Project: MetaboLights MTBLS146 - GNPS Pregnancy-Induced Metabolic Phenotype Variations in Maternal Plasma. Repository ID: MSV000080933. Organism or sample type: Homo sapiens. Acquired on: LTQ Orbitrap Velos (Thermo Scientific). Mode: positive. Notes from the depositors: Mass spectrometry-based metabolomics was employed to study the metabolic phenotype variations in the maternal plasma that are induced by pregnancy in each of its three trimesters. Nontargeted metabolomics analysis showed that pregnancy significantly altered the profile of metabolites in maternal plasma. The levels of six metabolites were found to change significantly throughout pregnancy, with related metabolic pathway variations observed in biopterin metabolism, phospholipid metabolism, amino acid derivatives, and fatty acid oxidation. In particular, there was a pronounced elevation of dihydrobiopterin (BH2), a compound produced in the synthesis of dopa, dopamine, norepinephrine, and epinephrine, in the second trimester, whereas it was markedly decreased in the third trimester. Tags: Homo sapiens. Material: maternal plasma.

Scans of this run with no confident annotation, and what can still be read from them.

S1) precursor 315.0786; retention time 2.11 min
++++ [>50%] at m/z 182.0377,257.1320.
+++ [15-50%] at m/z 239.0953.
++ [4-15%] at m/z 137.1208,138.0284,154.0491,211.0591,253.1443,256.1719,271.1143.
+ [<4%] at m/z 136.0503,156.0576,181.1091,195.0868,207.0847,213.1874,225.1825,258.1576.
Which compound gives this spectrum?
Best ion formula, uncertain: C10H16N2NaO8+. This scan alone may not settle the call. Much of the strong signal is not assigned to this ion.

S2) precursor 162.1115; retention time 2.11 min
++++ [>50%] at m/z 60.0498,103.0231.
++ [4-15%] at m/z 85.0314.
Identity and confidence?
Best ion formula, uncertain: C7H16NO3+. Much of the strong signal is not assigned to this ion.

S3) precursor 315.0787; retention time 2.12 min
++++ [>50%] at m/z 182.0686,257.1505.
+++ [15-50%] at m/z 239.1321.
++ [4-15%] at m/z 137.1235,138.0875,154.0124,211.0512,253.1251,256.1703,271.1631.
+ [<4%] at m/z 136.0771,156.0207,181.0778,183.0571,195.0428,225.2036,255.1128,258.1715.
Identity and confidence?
Best ion formula, uncertain: C10H16N2NaO8+. This scan alone may not settle the call. Much of the strong signal is not assigned to this ion.

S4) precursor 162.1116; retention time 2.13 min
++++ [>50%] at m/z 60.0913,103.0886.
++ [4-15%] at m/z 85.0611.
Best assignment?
The ion is C7H16NO3+. This scan alone may not settle the call. Much of the strong signal is not assigned to this ion.

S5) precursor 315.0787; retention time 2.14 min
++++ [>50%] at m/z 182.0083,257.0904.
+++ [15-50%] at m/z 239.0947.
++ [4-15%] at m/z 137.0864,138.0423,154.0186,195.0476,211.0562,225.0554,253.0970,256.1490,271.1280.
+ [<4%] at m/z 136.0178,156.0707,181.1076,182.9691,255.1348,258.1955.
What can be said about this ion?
Best ion formula, uncertain: C10H16N2NaO8+. This scan alone may not settle the call. Much of the strong signal is not assigned to this ion.

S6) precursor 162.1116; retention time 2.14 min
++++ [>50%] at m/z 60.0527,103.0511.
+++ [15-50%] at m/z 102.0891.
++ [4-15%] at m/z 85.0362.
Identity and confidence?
Best ion formula, uncertain: C7H16NO3+. This scan alone may not settle the call. Much of the strong signal is not assigned to this ion.

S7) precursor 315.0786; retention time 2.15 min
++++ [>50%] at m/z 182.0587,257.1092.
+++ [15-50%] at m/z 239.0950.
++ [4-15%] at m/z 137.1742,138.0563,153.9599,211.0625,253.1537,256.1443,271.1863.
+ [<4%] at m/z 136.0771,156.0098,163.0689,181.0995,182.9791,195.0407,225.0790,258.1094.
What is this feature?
Best ion formula, uncertain: C10H16N2NaO8+. This scan alone may not settle the call. Much of the strong signal is not assigned to this ion.

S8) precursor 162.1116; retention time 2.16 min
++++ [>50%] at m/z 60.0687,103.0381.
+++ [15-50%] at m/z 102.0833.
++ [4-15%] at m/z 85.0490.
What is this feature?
Best ion formula, uncertain: C7H16NO3+. This scan alone may not settle the call. Much of the strong signal is not assigned to this ion.

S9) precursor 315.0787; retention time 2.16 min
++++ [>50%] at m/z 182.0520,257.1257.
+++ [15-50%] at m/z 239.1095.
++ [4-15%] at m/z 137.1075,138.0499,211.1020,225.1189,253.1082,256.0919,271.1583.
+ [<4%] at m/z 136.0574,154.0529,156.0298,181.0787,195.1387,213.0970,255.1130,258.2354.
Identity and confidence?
Best ion formula, uncertain: C10H16N2NaO8+. This scan alone may not settle the call. Much of the strong signal is not assigned to this ion.

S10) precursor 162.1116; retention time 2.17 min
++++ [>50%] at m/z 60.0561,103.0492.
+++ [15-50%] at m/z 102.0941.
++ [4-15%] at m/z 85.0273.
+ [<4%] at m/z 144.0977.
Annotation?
Best ion formula, uncertain: C7H16NO3+. This scan alone may not settle the call. Much of the strong signal is not assigned to this ion.

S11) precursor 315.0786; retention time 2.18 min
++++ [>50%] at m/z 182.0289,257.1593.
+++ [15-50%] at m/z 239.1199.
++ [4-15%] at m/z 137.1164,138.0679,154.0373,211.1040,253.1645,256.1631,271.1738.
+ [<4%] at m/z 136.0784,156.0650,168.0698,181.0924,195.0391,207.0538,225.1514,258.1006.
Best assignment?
Best ion formula, uncertain: C10H16N2NaO8+. This scan alone may not settle the call. Much of the strong signal is not assigned to this ion.

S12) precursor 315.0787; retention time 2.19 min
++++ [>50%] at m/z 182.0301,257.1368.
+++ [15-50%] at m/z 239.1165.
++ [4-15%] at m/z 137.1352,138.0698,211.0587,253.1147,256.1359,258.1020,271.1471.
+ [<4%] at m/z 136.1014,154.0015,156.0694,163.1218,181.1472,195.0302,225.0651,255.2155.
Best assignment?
Best ion formula, uncertain: C10H16N2NaO8+. This scan alone may not settle the call. Much of the strong signal is not assigned to this ion.

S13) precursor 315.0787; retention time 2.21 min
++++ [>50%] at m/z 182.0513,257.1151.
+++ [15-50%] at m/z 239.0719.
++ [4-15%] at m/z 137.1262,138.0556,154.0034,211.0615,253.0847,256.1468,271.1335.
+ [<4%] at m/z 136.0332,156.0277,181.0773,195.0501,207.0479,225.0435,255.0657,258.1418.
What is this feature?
Best ion formula, uncertain: C10H16N2NaO8+. This scan alone may not settle the call. Much of the strong signal is not assigned to this ion.

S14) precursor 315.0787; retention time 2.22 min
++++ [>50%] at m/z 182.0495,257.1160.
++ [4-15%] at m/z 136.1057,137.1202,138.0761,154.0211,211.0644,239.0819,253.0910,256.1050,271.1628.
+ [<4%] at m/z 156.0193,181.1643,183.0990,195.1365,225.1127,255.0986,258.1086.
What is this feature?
Best ion formula, uncertain: C10H16N2NaO8+. This scan alone may not settle the call. Much of the strong signal is not assigned to this ion.

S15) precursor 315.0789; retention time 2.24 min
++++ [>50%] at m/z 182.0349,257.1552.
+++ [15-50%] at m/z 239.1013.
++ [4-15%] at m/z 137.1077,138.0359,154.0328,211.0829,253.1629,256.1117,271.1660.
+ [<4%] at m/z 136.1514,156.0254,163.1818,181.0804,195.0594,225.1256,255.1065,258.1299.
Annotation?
Best ion formula, uncertain: C10H16N2NaO8+. This scan alone may not settle the call. Much of the strong signal is not assigned to this ion.

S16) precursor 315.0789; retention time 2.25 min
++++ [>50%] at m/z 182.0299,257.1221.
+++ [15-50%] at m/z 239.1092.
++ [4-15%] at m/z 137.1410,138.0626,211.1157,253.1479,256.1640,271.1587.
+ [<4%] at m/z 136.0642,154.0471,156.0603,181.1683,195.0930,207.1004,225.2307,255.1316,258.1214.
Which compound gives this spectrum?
The ion is C10H16N2NaO8+. This scan alone may not settle the call. Much of the strong signal is not assigned to this ion.

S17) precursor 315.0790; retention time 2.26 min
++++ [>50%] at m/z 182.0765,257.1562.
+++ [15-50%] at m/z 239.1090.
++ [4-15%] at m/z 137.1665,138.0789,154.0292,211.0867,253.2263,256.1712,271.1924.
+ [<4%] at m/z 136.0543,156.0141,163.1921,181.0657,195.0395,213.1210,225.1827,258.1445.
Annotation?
The ion is C10H16N2NaO8+. This scan alone may not settle the call. Much of the strong signal is not assigned to this ion.

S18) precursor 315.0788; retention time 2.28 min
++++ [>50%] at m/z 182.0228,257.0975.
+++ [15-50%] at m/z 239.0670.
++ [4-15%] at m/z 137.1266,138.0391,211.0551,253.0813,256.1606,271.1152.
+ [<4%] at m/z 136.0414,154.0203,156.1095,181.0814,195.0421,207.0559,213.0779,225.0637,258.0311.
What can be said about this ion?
The ion is C10H16N2NaO8+. This scan alone may not settle the call. Much of the strong signal is not assigned to this ion.

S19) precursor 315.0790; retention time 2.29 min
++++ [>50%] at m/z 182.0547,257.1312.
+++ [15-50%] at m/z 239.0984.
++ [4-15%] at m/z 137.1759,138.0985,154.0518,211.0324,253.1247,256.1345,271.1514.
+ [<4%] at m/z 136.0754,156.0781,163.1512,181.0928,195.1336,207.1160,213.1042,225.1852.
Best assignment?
The ion is C10H16N2NaO8+. This scan alone may not settle the call. Much of the strong signal is not assigned to this ion.

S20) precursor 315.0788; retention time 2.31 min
++++ [>50%] at m/z 182.0102 [C7H4NO5+],257.0728 [C8H14N2NaO6+ loss of C2H2O2].
+++ [15-50%] at m/z 239.0759 [C8H15O8+ loss of C2HN2Na].
++ [4-15%] at m/z 137.1145,138.0394 [C3H8NO5+],154.0472 [C5H9NNaO3+],211.0429 [C6H11O8+],253.1120,256.0830,271.1433.
+ [<4%] at m/z 136.0557,156.0131,168.0686,181.0828,195.0260,225.1600,255.0933,258.0325.
Identity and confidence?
Tentatively EDTA, O=C(O)CN(CCN(CC(=O)O)CC(=O)O)CC(=O)O (C10H16N2O8, [M+Na]+). This scan alone may not settle the call. (p = 0.67).
Chance of each structure for C10H16N2O8 [M+Na]+: 0.67 EDTA, O=C(O)CN(CCN(CC(=O)O)CC(=O)O)CC(=O)O; 0.33 something else

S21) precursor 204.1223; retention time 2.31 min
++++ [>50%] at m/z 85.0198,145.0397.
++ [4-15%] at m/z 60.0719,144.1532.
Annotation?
The ion is C9H18NO4+. This scan alone may not settle the call. Much of the strong signal is not assigned to this ion.

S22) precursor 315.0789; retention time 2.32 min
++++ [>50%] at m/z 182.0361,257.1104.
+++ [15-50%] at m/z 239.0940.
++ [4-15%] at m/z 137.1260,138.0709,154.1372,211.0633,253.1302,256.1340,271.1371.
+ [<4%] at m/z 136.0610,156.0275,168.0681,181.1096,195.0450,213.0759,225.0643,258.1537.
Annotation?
Best ion formula, uncertain: C10H16N2NaO8+. This scan alone may not settle the call. Much of the strong signal is not assigned to this ion.

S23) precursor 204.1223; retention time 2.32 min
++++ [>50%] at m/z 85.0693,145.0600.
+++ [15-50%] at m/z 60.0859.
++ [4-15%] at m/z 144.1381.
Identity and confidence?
The ion is C9H18NO4+. This scan alone may not settle the call. Much of the strong signal is not assigned to this ion.

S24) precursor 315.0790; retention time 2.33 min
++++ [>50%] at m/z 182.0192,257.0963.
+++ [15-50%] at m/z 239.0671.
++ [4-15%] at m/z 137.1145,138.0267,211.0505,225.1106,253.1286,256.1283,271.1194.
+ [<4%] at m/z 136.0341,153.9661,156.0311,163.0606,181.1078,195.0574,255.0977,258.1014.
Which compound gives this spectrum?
The ion is C10H16N2NaO8+. This scan alone may not settle the call. Much of the strong signal is not assigned to this ion.

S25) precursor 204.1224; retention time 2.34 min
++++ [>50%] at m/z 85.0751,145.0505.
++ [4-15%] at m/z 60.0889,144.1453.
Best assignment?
The ion is C9H18NO4+. This scan alone may not settle the call. Much of the strong signal is not assigned to this ion.
